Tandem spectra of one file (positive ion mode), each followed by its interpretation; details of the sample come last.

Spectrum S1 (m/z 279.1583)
149.0233 <1000> [C8H5O3+]
ID: C16H23O4+; most likely C16H22O4 as [M+H]+. No structure assigned. Likely class: Benzene and substituted derivatives. This scan alone may not settle the call. Estimated probability 0.81. Eluted at 1471 s.
Ranked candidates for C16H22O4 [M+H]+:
  0.25 Dibutyl phthalate, CCCCOC(=O)c1ccccc1C(=O)OCCCC
  0.07 Diisobutyl phthalate, CC(C)COC(=O)c1ccccc1C(=O)OCC(C)C
  0.05 Octyl hydrogen phthalate, CCCCCCCCOC(=O)c1ccccc1C(=O)O
  0.63 other

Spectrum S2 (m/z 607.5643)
95.0853 <310> [C7H11+] 96.0886 <14> 97.1009 <162> [C7H13+] 109.1011 <231> [C8H13+] 111.1167 <99> [C8H15+] 123.1168 <147> [C9H15+] 125.1325 <21> [C9H17+] 137.1326 <78> [C10H17+] 151.1481 <34> [C11H19+] 165.1637 <17> [C12H21+] 249.2579 <43> [C18H33+] 267.2682 <156> [C18H35O+] 268.2719 <18> 607.5657 <1000> [C39H75O4+ precursor]
ID: Ion formula C39H75O4+; adduct and structure open. Likely class: Glycerolipids. Estimated probability 1.00. Eluted at 1493 s.

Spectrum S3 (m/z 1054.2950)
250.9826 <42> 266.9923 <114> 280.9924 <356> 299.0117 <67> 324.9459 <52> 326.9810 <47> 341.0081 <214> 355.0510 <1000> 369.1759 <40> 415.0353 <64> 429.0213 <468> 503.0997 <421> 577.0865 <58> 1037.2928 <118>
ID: Likely siloxane background ion. This scan alone may not settle the call. Estimated probability 0.93. Eluted at 1504 s.

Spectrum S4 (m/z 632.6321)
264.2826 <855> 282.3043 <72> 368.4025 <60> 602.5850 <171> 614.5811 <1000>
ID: Likely inorganic or metal-containing ion. Estimated probability 0.80. Eluted at 1508 s.

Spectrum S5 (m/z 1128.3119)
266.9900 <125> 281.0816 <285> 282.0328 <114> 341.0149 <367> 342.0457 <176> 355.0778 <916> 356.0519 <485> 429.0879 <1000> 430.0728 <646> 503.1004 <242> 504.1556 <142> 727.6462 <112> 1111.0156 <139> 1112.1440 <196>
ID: Likely siloxane background ion. This scan alone may not settle the call. Estimated probability 0.93. Eluted at 1518 s.

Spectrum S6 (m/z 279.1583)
149.0232 <1000> [C8H5O3+]
ID: C16H23O4+; most likely C16H22O4 as [M+H]+. No structure assigned. Likely class: Benzene and substituted derivatives. This scan alone may not settle the call. Estimated probability 0.81. Eluted at 1522 s.
Ranked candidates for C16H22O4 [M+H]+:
  0.25 Dibutyl phthalate, CCCCOC(=O)c1ccccc1C(=O)OCCCC
  0.07 Diisobutyl phthalate, CC(C)COC(=O)c1ccccc1C(=O)OCC(C)C
  0.05 Octyl hydrogen phthalate, CCCCCCCCOC(=O)c1ccccc1C(=O)O
  0.63 other

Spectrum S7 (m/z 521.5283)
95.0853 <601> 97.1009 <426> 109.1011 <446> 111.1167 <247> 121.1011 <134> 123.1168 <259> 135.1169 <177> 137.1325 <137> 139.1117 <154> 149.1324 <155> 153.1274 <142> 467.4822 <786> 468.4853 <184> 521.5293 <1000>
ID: Candidate ion formulas, none certain: C35H69O2+ 0.86. Under C35H69O2+: fragments: 467.4822 C31H63O2+, 153.1274 C10H17O+, 149.1324 C11H17+, 139.1117 C9H15O+, 137.1325 C10H17+, 135.1169 C10H15+, 123.1168 C9H15+, 121.1011 C9H13+, 111.1167 C8H15+, 109.1011 C8H13+, 97.1009 C7H13+, 95.0853 C7H11+. Eluted at 1527 s.

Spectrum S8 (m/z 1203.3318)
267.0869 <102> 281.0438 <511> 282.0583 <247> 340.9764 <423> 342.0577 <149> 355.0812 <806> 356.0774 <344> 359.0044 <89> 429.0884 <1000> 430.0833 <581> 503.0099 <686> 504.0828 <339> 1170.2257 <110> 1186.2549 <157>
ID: Likely siloxane background ion. This scan alone may not settle the call. Estimated probability 0.93. Eluted at 1548 s.

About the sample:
Species: Homo sapiens
Method: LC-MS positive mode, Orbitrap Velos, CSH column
Extract: modified Folch chloroform/methanol
Material: plasma
Study: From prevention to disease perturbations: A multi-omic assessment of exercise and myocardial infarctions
